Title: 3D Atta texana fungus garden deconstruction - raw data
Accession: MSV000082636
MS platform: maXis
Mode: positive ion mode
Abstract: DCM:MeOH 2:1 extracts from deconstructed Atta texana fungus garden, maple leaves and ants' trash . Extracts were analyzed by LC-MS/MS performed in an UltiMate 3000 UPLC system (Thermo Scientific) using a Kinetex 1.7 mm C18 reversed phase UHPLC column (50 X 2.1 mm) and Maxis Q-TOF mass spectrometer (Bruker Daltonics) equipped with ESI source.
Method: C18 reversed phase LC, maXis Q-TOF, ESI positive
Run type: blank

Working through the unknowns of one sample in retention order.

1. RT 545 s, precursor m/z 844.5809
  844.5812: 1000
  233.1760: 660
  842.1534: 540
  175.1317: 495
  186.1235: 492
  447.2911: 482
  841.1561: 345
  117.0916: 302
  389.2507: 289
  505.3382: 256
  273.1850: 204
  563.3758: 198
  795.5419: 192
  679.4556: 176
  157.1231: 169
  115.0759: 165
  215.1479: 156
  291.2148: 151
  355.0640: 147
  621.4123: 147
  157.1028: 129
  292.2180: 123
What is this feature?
By mass alone: 117.0916 C6H13O2+, 115.0759 C6H11O2+. No formula scored well. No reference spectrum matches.

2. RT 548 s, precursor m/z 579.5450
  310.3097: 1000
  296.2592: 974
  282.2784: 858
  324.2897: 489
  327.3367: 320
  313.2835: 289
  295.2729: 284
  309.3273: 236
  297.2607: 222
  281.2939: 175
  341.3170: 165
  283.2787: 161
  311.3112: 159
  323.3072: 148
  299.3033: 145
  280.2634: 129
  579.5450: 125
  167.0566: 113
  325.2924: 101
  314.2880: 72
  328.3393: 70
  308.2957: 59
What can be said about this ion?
Likely formula C36H70N2O3 ([M+H]+, ion C36H71N2O3+).
Peaks:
280.2634 C18H34NO+
281.2939 C18H37N2+
282.2784 C18H36NO+
295.2729 C18H35N2O+
296.2592 C18H34NO2+
308.2957 C20H38NO+
309.3273 C20H41N2+
310.3097 C20H40NO+
313.2835 C18H37N2O2+
324.2897 C20H38NO2+
327.3367 C20H43N2O+
341.3170 C20H41N2O2+
579.5450 precursor
Possible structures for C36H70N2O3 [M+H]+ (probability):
CCCCCCCCCCCCCCCC(=O)NCCN(C(C)=O)C(=O)CCCCCCCCCCCCCCC (in silico) 0.13
CCCCCCCCCCCCCCCC(=O)N(CCNC(C)=O)C(=O)CCCCCCCCCCCCCCC (in silico) 0.03
none of these 0.84

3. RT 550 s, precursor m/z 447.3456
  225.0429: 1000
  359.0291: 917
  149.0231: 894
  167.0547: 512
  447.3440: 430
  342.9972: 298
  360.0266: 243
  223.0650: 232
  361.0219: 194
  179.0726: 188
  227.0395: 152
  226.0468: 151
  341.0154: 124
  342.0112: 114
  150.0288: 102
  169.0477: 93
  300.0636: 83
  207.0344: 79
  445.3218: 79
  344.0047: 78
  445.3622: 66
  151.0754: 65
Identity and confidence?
Reads as siloxane background ion.

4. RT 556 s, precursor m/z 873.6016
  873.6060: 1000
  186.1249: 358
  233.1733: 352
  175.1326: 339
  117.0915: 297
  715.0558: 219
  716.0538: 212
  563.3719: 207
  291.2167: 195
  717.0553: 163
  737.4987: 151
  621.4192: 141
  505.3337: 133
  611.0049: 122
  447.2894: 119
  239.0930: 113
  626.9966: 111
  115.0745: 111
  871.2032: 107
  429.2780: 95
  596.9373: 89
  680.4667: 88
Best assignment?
By mass alone: 117.0915 C6H13O2+. No formula scored well. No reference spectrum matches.

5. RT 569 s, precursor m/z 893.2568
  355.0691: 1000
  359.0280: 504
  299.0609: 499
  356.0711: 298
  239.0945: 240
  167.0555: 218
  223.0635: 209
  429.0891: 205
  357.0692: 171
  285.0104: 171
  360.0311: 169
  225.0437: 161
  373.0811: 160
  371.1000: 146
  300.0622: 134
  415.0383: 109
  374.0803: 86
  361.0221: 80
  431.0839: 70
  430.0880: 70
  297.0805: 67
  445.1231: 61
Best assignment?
Reads as siloxane background ion.

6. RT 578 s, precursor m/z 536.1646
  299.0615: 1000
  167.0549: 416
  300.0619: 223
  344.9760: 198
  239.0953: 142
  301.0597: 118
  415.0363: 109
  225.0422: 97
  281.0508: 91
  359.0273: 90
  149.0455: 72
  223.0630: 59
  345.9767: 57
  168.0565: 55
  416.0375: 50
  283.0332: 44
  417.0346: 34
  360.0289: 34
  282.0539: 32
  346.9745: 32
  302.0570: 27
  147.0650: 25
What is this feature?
Reads as siloxane background ion.

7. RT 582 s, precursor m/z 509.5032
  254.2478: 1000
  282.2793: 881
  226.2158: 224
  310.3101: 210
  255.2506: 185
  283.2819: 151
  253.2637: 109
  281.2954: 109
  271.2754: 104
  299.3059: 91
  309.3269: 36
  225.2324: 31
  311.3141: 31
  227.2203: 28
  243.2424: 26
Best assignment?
[M+H]+ of C32H64N2O2; a weak lead is N-[2-(tetradecanoylamino)ethyl]hexadecanamide, CCCCCCCCCCCCCCCC(=O)NCCNC(=O)CCCCCCCCCCCCC or something close to it. Likely class: Fatty Acyls.
Peaks:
226.2158 C14H28NO+
253.2637 C16H33N2+
254.2478 C16H32NO+
271.2754 C16H35N2O+
281.2954 C18H37N2+
282.2793 C18H36NO+
299.3059 C18H39N2O+
310.3101 C20H40NO+
Possible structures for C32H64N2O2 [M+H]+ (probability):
N-[2-(tetradecanoylamino)ethyl]hexadecanamide, CCCCCCCCCCCCCCCC(=O)NCCNC(=O)CCCCCCCCCCCCC 0.50
none of these 0.50

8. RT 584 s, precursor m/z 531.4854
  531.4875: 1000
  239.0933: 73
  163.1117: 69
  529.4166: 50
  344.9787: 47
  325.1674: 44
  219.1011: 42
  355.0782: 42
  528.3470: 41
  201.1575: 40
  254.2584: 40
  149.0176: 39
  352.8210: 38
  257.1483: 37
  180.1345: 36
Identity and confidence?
Ion formula C32H64N2NaO2+; adduct and structure open. This ion alone may not settle the call.

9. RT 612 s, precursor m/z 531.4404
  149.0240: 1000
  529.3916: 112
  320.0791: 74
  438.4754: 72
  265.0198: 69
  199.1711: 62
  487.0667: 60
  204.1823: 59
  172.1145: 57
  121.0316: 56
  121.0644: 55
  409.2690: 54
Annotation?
Tentative composition C34H59O4+. Likely class: Benzene and substituted derivatives.
Peaks:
121.0644 C8H9O+
149.0240 C8H5O3+

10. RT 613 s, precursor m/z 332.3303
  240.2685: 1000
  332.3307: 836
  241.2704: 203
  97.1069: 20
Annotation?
[M]+ of C23H42N; a weak lead is Benzyl-dimethyl-tetradecylammonium, CCCCCCCCCCCCCC[N+](C)(C)Cc1ccccc1 or something close to it. Likely class: Benzene and substituted derivatives.
Peaks:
240.2685 C16H34N+
332.3307 precursor
Possible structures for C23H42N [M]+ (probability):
Benzyl-dimethyl-tetradecylammonium, CCCCCCCCCCCCCC[N+](C)(C)Cc1ccccc1 0.62
benzyl-dodecyl-diethylazanium, CCCCCCCCCCCC[N+](CC)(CC)Cc1ccccc1 0.04
none of these 0.34

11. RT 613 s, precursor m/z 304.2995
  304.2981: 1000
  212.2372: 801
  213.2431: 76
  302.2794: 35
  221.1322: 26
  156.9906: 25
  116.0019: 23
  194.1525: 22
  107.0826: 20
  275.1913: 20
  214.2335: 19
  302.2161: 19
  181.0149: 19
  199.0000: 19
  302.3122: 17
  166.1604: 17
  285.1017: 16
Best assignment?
Ion formula C21H38N+; adduct and structure open. Likely class: Benzene and substituted derivatives. A better scan would help confirm this.
Peaks:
212.2372 C14H30N+
304.2981 precursor

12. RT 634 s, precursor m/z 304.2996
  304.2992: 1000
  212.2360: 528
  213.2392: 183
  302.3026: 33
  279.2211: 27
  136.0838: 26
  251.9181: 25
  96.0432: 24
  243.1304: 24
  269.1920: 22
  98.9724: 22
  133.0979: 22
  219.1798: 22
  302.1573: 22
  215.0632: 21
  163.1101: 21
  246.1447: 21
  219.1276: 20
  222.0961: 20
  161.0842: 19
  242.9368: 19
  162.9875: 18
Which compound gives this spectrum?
[M]+ of C21H38N; a weak lead is Benzododecinium, CCCCCCCCCCCC[N+](C)(C)Cc1ccccc1 or something close to it. Likely class: Benzene and substituted derivatives.
Peaks:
212.2360 C14H30N+
304.2992 precursor
Possible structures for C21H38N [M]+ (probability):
Benzododecinium, CCCCCCCCCCCC[N+](C)(C)Cc1ccccc1 0.44
benzyl-decyl-diethylazanium, CCCCCCCCCC[N+](CC)(CC)Cc1ccccc1 0.03
none of these 0.53

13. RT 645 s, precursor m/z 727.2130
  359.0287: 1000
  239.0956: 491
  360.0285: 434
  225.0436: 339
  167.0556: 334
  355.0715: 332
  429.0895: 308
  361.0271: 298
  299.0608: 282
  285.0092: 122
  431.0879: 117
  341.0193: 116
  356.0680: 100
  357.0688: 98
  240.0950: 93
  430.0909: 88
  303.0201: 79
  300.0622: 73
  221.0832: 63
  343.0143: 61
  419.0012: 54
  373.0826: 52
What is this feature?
Reads as siloxane background ion.

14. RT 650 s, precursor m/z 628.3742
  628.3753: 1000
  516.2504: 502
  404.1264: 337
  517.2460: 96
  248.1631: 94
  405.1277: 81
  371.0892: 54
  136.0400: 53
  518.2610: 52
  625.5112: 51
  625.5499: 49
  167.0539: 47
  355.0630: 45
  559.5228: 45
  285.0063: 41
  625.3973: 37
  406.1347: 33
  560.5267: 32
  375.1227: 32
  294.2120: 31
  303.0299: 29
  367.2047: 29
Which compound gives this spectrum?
[M+H]+ of C38H49N3O5; best candidate, uncertain: Bemotrizinol, CCCCC(CC)COc1ccc(-c2nc(-c3ccc(OC)cc3)nc(-c3ccc(OCC(CC)CCCC)cc3O)n2)c(O)c1. Likely class: Phenol ethers.
Peaks:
136.0400 C7H6NO2+
248.1631 C15H22NO2+
367.2047 C27H27O+
375.1227 C23H19O5+
516.2504 C30H34N3O5+
628.3753 precursor
Possible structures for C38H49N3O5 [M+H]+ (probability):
Bemotrizinol, CCCCC(CC)COc1ccc(-c2nc(-c3ccc(OC)cc3)nc(-c3ccc(OCC(CC)CCCC)cc3O)n2)c(O)c1 0.56
CCCCC(CC)COc1cc(O)cc(-c2nc(-c3ccc(OC)cc3)nc(-c3ccc(OCC(CC)CCCC)cc3O)n2)c1 0.03
none of these 0.41

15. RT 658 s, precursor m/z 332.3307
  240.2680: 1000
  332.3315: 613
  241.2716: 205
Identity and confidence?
[M]+ of C23H42N; a weak lead is Benzyl-dimethyl-tetradecylammonium, CCCCCCCCCCCCCC[N+](C)(C)Cc1ccccc1 or something close to it. Likely class: Benzene and substituted derivatives. A better scan would help confirm this.
Peaks:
240.2680 C16H34N+
332.3315 precursor
Possible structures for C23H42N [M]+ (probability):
Benzyl-dimethyl-tetradecylammonium, CCCCCCCCCCCCCC[N+](C)(C)Cc1ccccc1 0.51
none of these 0.49

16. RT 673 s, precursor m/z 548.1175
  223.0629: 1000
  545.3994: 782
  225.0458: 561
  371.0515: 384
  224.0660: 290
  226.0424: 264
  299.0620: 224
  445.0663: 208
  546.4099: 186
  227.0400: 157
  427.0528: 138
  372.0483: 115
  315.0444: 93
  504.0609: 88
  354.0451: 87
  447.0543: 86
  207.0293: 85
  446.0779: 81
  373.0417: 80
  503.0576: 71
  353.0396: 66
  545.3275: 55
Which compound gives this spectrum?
Reads as siloxane background ion.

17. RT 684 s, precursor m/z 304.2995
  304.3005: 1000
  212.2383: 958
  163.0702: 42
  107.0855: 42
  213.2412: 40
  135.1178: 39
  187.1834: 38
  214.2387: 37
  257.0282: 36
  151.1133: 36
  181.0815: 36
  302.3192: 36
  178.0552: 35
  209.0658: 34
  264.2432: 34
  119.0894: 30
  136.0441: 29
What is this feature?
Tentative composition C21H38N+. A better scan would help confirm this.
